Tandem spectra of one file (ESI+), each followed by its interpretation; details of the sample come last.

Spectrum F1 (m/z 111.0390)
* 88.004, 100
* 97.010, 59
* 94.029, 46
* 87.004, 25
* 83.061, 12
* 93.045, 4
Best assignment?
No confident formula. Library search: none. Observed at 4.6 min.

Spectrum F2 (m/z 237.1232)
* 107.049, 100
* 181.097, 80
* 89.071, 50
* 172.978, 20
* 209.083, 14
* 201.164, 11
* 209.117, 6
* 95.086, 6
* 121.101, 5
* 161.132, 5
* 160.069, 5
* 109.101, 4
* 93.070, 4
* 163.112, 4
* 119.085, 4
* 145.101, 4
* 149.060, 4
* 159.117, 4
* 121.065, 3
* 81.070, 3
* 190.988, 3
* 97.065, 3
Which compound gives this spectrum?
Likely formula C12H16N2O3 ([M+H]+, ion C12H17N2O3+). Observed at 4.2 min.
Chance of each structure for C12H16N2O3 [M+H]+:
- 11% CCC(=O)NNC(=O)CCc1ccc(O)cc1 (in silico)
- 89% something else

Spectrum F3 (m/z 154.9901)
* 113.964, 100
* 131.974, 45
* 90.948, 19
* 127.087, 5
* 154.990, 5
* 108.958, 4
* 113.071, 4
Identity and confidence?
Reads as inorganic or metal-containing ion. Observed at 4.2 min.

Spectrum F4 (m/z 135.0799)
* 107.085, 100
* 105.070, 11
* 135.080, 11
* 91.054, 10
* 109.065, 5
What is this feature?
Mass differences fit CO to 107.085, CH2O to 105.070. Likely formula C9H10O ([M+H]+, ion C9H11O+). Observed at 4.5 min.
Chance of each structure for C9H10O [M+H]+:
- 15% 3,4-Dimethylbenzaldehyde, Cc1ccc(C=O)cc1C
- 7% 2,4-Dimethylbenzaldehyde, Cc1ccc(C=O)c(C)c1
- 4% 3,5-Dimethylbenzaldehyde, Cc1cc(C)cc(C=O)c1
- 74% something else

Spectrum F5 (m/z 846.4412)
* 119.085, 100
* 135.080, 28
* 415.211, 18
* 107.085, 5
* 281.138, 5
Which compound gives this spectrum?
Tentatively Dimethyldibenzylidene sorbitol, Cc1ccc(C2OC3COC(c4ccc(C)c(C)c4)OC3C(C(O)CO)O2)cc1C or a related isomer (C24H30O6, [2M+NH4]+). This ion alone may not settle the call. Observed at 4.5 min.

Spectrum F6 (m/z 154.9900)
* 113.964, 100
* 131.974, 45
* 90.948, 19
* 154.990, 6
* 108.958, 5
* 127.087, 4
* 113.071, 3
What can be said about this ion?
Reads as inorganic or metal-containing ion. Observed at 4.6 min.

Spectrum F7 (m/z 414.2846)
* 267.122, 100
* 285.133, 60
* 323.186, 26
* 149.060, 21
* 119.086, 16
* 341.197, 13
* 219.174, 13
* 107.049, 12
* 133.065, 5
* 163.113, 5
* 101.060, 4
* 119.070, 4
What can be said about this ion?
The ion is C22H40NO6+. Observed at 4.3 min.

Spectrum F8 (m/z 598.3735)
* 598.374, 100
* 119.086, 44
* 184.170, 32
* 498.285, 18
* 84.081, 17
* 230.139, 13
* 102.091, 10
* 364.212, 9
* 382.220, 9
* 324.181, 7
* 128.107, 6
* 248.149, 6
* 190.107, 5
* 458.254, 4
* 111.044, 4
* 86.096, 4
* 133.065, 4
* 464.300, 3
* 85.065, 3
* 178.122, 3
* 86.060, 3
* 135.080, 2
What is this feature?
By mass alone: 128.107 C7H14NO+, 119.086 C9H11+, 111.044 C6H7O2+, 102.091 C5H12NO+, 84.081 C5H10N+. Ranked ion formulas (unconfirmed): C35H52NO7+ (95% of fragment height). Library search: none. Observed at 4.2 min.

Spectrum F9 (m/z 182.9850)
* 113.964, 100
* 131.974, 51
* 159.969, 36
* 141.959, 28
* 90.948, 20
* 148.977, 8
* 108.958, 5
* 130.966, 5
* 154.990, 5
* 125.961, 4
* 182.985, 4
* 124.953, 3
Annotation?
Reads as inorganic or metal-containing ion. Observed at 4.2 min.

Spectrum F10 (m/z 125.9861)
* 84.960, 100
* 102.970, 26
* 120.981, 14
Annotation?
Probably not a sample metabolite as such: calcium adduct ion, CaC3H4NO2+. Observed at 4.4 min.

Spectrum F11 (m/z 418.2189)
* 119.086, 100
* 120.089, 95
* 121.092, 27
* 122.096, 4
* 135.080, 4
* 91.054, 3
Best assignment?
By mass alone: 119.086 C9H11+. Ranked ion formulas (unconfirmed): C19H36N3O3S2+ (78% of fragment height). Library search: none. Observed at 4.5 min.

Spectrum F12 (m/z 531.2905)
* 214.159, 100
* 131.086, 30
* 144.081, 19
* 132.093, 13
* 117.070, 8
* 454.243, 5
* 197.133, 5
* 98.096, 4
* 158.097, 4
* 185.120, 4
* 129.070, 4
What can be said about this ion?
By mass alone: 144.081 C10H10N+, 131.086 C10H11+, 117.070 C9H9+. Ranked ion formulas (unconfirmed): C25H43N2O10+ (97% of fragment height). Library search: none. Observed at 4.4 min.

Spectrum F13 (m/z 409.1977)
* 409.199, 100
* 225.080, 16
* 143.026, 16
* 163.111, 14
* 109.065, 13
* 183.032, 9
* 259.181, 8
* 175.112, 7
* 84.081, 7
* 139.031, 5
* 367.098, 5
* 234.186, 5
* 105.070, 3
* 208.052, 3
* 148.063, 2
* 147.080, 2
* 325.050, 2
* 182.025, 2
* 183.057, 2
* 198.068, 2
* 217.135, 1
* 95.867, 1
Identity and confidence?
By mass alone: 163.111 C11H15O+, 109.065 C7H9O+, 105.070 C8H9+, 84.081 C5H10N+. No confident formula. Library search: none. Observed at 4.2 min.

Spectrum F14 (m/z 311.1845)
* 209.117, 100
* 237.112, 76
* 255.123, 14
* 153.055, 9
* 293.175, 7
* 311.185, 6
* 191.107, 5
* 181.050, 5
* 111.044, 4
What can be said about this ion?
Mass differences fit C4H8 to 255.123. Likely formula C17H26O5 ([M+H]+, ion C17H27O5+). Observed at 4.2 min.

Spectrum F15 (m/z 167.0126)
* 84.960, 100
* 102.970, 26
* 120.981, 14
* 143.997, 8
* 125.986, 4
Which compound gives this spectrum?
Reads as inorganic or metal-containing ion. Observed at 4.5 min.

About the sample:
Organism: Homo sapiens
Instrument: Q Exactive
Study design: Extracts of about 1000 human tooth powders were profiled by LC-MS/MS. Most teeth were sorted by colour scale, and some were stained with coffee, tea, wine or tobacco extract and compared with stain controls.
Material: tooth powder
Method: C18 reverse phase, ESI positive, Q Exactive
Extract: methanol-water (1:1)
Clinical group: no disease reported
Title: phase2 1000 teeth
MassIVE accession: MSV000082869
